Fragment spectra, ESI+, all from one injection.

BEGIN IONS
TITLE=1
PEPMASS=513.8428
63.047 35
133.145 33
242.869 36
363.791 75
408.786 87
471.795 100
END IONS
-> Reads as inorganic or metal-containing ion. Confidence 0.80. RT = 19.5 min CE 21.

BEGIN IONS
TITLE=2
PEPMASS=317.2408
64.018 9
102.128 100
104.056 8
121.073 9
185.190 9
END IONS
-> No annotation. RT = 19.5 min CE 21.

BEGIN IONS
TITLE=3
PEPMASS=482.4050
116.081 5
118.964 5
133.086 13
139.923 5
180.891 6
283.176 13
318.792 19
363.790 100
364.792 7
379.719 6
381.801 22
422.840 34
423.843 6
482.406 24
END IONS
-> Unassigned. The spectrum may be mixed. RT = 19.5 min CE 21.

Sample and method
Source: Homo sapiens; human cytomegalovirus
Instrument: Thermo Orbitrap Exploris 240
Study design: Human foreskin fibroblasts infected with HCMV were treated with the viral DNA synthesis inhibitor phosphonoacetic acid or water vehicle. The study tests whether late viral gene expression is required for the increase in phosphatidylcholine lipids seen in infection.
Method: positive mode, reversed phase C18
Strain: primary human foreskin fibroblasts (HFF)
Material: cultured primary fibroblast cells
Time: 72 hours post infection
Treatment: HCMV infection with vehicle (water)
Dataset: Measuring PC lipids in HCMV infected fibroblasts treated with phosphonoacetic acid (PAA).
